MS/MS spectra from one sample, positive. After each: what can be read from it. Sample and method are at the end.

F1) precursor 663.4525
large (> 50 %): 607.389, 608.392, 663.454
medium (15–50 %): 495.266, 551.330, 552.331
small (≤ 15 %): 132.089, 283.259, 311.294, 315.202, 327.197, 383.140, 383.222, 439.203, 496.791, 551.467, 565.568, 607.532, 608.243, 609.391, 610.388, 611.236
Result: [M+H]+ of C42H63O4P, probably Tris(2,4-di-tert-butylphenyl)phosphate, CC(C)(C)c1ccc(OP(=O)(Oc2ccc(C(C)(C)C)cc2C(C)(C)C)Oc2ccc(C(C)(C)C)cc2C(C)(C)C)c(C(C)(C)C)c1. A better scan would help confirm this. Elutes at 1372 s.
Structure candidates for C42H63O4P [M+H]+, most likely first: Tris(2,4-di-tert-butylphenyl)phosphate, CC(C)(C)c1ccc(OP(=O)(Oc2ccc(C(C)(C)C)cc2C(C)(C)C)Oc2ccc(C(C)(C)C)cc2C(C)(C)C)c(C(C)(C)C)c1 0.77 | tris(3,5-ditert-butylphenyl) phosphate, CC(C)(C)c1cc(OP(=O)(Oc2cc(C(C)(C)C)cc(C(C)(C)C)c2)Oc2cc(C(C)(C)C)cc(C(C)(C)C)c2)cc(C(C)(C)C)c1 0.03 | something else 0.20
Peaks: 663.454 = C42H64O4P+ precursor | 607.389 = C38H56O4P+ | 551.330 = C34H48O4P+ | 495.266 = C30H40O4P+ | 439.203 = C26H32O4P+ | 383.140 = C22H24O4P+

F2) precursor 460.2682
large (> 50 %): 119.085
medium (15–50 %): 103.053, 107.085
small (≤ 15 %): 69.034, 87.042, 129.053, 135.082, 136.085, 332.177
Result: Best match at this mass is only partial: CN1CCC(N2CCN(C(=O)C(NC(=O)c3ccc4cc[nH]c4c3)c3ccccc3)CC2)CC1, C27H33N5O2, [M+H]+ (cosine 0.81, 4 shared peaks). No formula scored well. Low-mass fragments fit 119.085 C9H11+, 107.085 C8H11+, 69.034 C4H5O+. Elutes at 1376 s.

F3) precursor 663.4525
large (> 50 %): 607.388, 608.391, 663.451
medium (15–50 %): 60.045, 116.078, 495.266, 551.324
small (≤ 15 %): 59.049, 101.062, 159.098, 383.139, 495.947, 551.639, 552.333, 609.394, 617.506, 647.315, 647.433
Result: C42H64O4P+; most likely C42H63O4P as [M+H]+. No structure assigned. A better scan would help confirm this. Elutes at 1383 s.
Structure candidates for C42H63O4P [M+H]+, most likely first: Tris(2,4-di-tert-butylphenyl)phosphate, CC(C)(C)c1ccc(OP(=O)(Oc2ccc(C(C)(C)C)cc2C(C)(C)C)Oc2ccc(C(C)(C)C)cc2C(C)(C)C)c(C(C)(C)C)c1 0.15 | something else 0.85
Peaks: 663.451 = C42H64O4P+ precursor | 607.388 = C38H56O4P+ | 552.333 = C34H49O4P+• | 495.266 = C30H40O4P+ | 383.139 = C22H24O4P+ | 59.049 = C3H7O+

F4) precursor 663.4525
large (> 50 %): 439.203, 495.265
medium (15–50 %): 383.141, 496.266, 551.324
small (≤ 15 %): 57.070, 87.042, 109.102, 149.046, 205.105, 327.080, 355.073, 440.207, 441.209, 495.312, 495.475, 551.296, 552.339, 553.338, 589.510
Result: [M+H]+ of C42H63O4P, probably Tris(2,4-di-tert-butylphenyl)phosphate, CC(C)(C)c1ccc(OP(=O)(Oc2ccc(C(C)(C)C)cc2C(C)(C)C)Oc2ccc(C(C)(C)C)cc2C(C)(C)C)c(C(C)(C)C)c1. Elutes at 1381 s.
Structure candidates for C42H63O4P [M+H]+, most likely first: Tris(2,4-di-tert-butylphenyl)phosphate, CC(C)(C)c1ccc(OP(=O)(Oc2ccc(C(C)(C)C)cc2C(C)(C)C)Oc2ccc(C(C)(C)C)cc2C(C)(C)C)c(C(C)(C)C)c1 0.79 | something else 0.21
Peaks: 551.324 = C34H48O4P+ | 495.265 = C30H40O4P+ | 439.203 = C26H32O4P+ | 383.141 = C22H24O4P+ | 109.102 = C8H13+ | 57.070 = C4H9+ (*C(C)(C)C)

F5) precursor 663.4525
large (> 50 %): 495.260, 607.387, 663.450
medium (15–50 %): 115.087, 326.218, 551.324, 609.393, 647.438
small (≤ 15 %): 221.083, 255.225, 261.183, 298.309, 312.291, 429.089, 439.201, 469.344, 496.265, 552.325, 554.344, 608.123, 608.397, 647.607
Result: C42H64O4P+; most likely C42H63O4P as [M+H]+. No structure assigned. Elutes at 1381 s.

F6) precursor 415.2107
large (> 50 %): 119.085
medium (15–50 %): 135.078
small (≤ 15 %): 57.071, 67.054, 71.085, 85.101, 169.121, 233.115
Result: Tentative composition C24H31O6+. Elutes at 1385 s.
Structure candidates, most likely first: Dimethyldibenzylidene sorbitol, Cc1ccc(C2OC3COC(c4ccc(C)c(C)c4)OC3C(C(O)CO)O2)cc1C as [M+H]+ 0.16 | CCc1ccc(C2OC3COC(c4ccc(CC)cc4)OC3C(C(O)CO)O2)cc1 as [M+H]+ 0.14 | Schizandrin, COc1cc2c(c(OC)c1OC)-c1c(cc(OC)c(OC)c1OC)CC(C)(O)C(C)C2 as [M+H-H2O]+ 0.06 | something else 0.64
Peaks: 119.085 = C9H11+ | 85.101 = C6H13+ | 71.085 = C5H11+ | 67.054 = C5H7+ | 57.071 = C4H9+

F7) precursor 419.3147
large (> 50 %): 57.070, 71.085, 85.101, 149.023
small (≤ 15 %): 72.088, 86.105, 150.026
Result: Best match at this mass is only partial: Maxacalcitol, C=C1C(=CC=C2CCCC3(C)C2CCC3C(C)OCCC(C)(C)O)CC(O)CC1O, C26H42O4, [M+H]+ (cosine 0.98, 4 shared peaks). Formula candidates: C26H43O4+ (score 0.81, explains 81%). Under C26H43O4+: fragment formulas: 149.023 C8H5O3+, 85.101 C6H13+, 71.085 C5H11+, 57.070 C4H9+. Elutes at 1377 s.

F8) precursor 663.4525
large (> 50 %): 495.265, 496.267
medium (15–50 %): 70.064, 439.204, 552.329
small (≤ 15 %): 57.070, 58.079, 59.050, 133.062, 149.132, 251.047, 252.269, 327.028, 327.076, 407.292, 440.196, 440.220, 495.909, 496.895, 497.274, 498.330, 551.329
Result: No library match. No formula scored well. Low-mass fragments fit 149.132 C11H17+, 59.050 C3H7O+. Elutes at 1378 s.

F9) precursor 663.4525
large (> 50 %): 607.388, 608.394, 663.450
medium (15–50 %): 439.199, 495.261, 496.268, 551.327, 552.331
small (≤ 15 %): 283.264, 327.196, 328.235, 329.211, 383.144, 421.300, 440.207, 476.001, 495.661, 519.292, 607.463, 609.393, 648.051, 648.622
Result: Composition C42H64O4P+; not identified further. A better scan would help confirm this. Elutes at 1374 s.

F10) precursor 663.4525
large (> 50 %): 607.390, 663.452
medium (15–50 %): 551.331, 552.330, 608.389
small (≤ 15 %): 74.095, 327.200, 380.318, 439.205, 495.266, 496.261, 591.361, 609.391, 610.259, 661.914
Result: C42H64O4P+; most likely C42H63O4P as [M+H]+. No structure assigned. A better scan would help confirm this. Elutes at 1378 s.
Structure candidates for C42H63O4P [M+H]+, most likely first: Tris(2,4-di-tert-butylphenyl)phosphate, CC(C)(C)c1ccc(OP(=O)(Oc2ccc(C(C)(C)C)cc2C(C)(C)C)Oc2ccc(C(C)(C)C)cc2C(C)(C)C)c(C(C)(C)C)c1 0.15 | something else 0.85
Peaks: 663.452 = C42H64O4P+ precursor | 607.390 = C38H56O4P+ | 591.361 = C37H52O4P+ | 551.331 = C34H48O4P+

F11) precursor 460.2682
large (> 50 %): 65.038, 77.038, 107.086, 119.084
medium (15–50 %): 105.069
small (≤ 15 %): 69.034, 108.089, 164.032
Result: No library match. No formula scored well. Low-mass fragments fit 107.086 C8H11+, 105.069 C8H9+, 77.038 C6H5+, 69.034 C4H5O+, 65.038 C5H5+. Elutes at 1380 s.

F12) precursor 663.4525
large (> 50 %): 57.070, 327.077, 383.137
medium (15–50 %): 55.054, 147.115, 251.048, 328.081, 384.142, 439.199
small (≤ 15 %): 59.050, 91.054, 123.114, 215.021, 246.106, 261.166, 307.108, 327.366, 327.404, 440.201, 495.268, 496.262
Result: Tentatively Tris(2,4-di-tert-butylphenyl)phosphate, CC(C)(C)c1ccc(OP(=O)(Oc2ccc(C(C)(C)C)cc2C(C)(C)C)Oc2ccc(C(C)(C)C)cc2C(C)(C)C)c(C(C)(C)C)c1 or a related isomer (C42H63O4P, [M+H]+). A better scan would help confirm this. Elutes at 1372 s.
Structure candidates for C42H63O4P [M+H]+, most likely first: Tris(2,4-di-tert-butylphenyl)phosphate, CC(C)(C)c1ccc(OP(=O)(Oc2ccc(C(C)(C)C)cc2C(C)(C)C)Oc2ccc(C(C)(C)C)cc2C(C)(C)C)c(C(C)(C)C)c1 0.19 | tris(2,3-ditert-butylphenyl) phosphate, CC(C)(C)c1cccc(OP(=O)(Oc2cccc(C(C)(C)C)c2C(C)(C)C)Oc2cccc(C(C)(C)C)c2C(C)(C)C)c1C(C)(C)C 0.05 | tris(2,5-ditert-butylphenyl) phosphate, CC(C)(C)c1ccc(C(C)(C)C)c(OP(=O)(Oc2cc(C(C)(C)C)ccc2C(C)(C)C)Oc2cc(C(C)(C)C)ccc2C(C)(C)C)c1 0.04 | tris(2,6-ditert-butylphenyl) phosphate, CC(C)(C)c1cccc(C(C)(C)C)c1OP(=O)(Oc1c(C(C)(C)C)cccc1C(C)(C)C)Oc1c(C(C)(C)C)cccc1C(C)(C)C 0.04 | something else 0.68
Peaks: 495.268 = C30H40O4P+ | 327.077 = C18H16O4P+ | 307.108 = C16H20O4P+ | 91.054 = C7H7+ | 57.070 = C4H9+ | 55.054 = C4H7+

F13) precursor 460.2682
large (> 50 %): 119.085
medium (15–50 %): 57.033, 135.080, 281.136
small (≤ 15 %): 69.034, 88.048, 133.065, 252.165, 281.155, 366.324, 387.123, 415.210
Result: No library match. No formula scored well. Low-mass fragments fit 119.085 C9H11+, 57.033 C3H5O+. Elutes at 1376 s.

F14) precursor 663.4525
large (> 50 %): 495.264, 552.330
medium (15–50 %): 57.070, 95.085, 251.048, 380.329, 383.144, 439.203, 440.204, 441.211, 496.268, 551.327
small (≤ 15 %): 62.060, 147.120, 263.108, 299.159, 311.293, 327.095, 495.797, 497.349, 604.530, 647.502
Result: Tentatively Tris(2,4-di-tert-butylphenyl)phosphate, CC(C)(C)c1ccc(OP(=O)(Oc2ccc(C(C)(C)C)cc2C(C)(C)C)Oc2ccc(C(C)(C)C)cc2C(C)(C)C)c(C(C)(C)C)c1 or a related isomer (C42H63O4P, [M+H]+). Elutes at 1374 s.

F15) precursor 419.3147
large (> 50 %): 71.086, 149.023
medium (15–50 %): 57.070, 85.102
small (≤ 15 %): 69.069, 86.104, 127.149, 150.027, 157.087, 177.162
Result: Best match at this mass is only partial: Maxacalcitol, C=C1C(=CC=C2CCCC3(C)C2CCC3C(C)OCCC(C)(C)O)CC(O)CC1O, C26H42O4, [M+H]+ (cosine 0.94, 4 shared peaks). Formula candidates: C26H43O4+ (score 0.87, explains 76%). Top candidate: [M+H]+ of C26H42O4. Under C26H43O4+: main product ions: 149.023 C8H5O3+, 85.102 C6H13+, 71.086 C5H11+, 57.070 C4H9+. Elutes at 1384 s.

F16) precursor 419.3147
large (> 50 %): 57.070, 71.085, 85.102, 149.023
small (≤ 15 %): 72.089, 150.026
Result: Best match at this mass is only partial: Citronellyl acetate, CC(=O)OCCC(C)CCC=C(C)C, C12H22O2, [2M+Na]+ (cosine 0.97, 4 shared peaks). Formula candidates: C26H43O4+ (score 0.86, explains 83%). Under C26H43O4+: main product ions: 149.023 C8H5O3+, 85.102 C6H13+, 71.085 C5H11+, 57.070 C4H9+. Elutes at 1373 s.

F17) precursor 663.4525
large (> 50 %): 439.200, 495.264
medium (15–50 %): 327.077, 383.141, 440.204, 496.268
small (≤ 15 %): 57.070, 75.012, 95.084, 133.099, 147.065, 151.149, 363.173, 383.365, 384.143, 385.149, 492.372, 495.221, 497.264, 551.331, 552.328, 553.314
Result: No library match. No formula scored well. Low-mass fragments fit 151.149 C11H19+, 57.070 C4H9+. Elutes at 1372 s.

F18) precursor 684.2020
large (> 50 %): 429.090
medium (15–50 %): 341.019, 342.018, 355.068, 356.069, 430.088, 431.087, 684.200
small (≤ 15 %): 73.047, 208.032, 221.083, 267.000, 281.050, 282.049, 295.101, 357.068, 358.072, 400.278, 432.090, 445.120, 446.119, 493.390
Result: Likely siloxane background ion. A better scan would help confirm this. Elutes at 1377 s.

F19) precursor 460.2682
large (> 50 %): 119.086
medium (15–50 %): 69.032, 73.029, 85.028, 94.072, 107.085, 135.082
small (≤ 15 %): 91.053, 95.087, 145.099, 156.096, 189.898
Result: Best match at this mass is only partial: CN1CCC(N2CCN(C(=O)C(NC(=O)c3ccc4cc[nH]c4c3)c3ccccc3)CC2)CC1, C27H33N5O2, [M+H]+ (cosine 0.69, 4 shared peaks). No formula scored well. Low-mass fragments fit 119.086 C9H11+, 107.085 C8H11+, 85.028 C4H5O2+, 73.029 C3H5O2+. Elutes at 1385 s.

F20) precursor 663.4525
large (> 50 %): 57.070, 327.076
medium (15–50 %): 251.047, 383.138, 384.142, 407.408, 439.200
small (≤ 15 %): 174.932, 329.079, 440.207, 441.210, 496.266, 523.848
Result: Tentatively Tris(2,4-di-tert-butylphenyl)phosphate, CC(C)(C)c1ccc(OP(=O)(Oc2ccc(C(C)(C)C)cc2C(C)(C)C)Oc2ccc(C(C)(C)C)cc2C(C)(C)C)c(C(C)(C)C)c1 or a related isomer (C42H63O4P, [M+H]+). A better scan would help confirm this. Elutes at 1382 s.
Structure candidates for C42H63O4P [M+H]+, most likely first: Tris(2,4-di-tert-butylphenyl)phosphate, CC(C)(C)c1ccc(OP(=O)(Oc2ccc(C(C)(C)C)cc2C(C)(C)C)Oc2ccc(C(C)(C)C)cc2C(C)(C)C)c(C(C)(C)C)c1 0.19 | tris(2,3-ditert-butylphenyl) phosphate, CC(C)(C)c1cccc(OP(=O)(Oc2cccc(C(C)(C)C)c2C(C)(C)C)Oc2cccc(C(C)(C)C)c2C(C)(C)C)c1C(C)(C)C 0.05 | tris(2,5-ditert-butylphenyl) phosphate, CC(C)(C)c1ccc(C(C)(C)C)c(OP(=O)(Oc2cc(C(C)(C)C)ccc2C(C)(C)C)Oc2cc(C(C)(C)C)ccc2C(C)(C)C)c1 0.04 | tris(2,6-ditert-butylphenyl) phosphate, CC(C)(C)c1cccc(C(C)(C)C)c1OP(=O)(Oc1c(C(C)(C)C)cccc1C(C)(C)C)Oc1c(C(C)(C)C)cccc1C(C)(C)C 0.04 | something else 0.68
Peaks: 327.076 = C18H16O4P+ | 251.047 = C12H12O4P+ | 57.070 = C4H9+

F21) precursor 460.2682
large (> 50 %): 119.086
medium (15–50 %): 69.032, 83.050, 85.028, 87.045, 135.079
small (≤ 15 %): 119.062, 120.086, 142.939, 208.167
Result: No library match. No formula scored well. Low-mass fragments fit 119.086 C9H11+, 87.045 C4H7O2+, 85.028 C4H5O2+, 83.050 C5H7O+. Elutes at 1385 s.

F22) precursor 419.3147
large (> 50 %): 71.086, 149.023
medium (15–50 %): 57.071, 85.101
small (≤ 15 %): 58.073, 72.088, 86.106, 127.148
Result: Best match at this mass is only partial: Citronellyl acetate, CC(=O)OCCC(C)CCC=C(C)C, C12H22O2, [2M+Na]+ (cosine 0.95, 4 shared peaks). Formula candidates: C26H43O4+ (score 0.86, explains 75%). Top candidate: [M+H]+ of C26H42O4. Under C26H43O4+: fragments: 149.023 C8H5O3+, 85.101 C6H13+, 71.086 C5H11+, 57.071 C4H9+. Elutes at 1375 s.

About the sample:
Source: Tolypocladium inflatum
MS platform: 6545 Q-TOF LC/MS
Preparation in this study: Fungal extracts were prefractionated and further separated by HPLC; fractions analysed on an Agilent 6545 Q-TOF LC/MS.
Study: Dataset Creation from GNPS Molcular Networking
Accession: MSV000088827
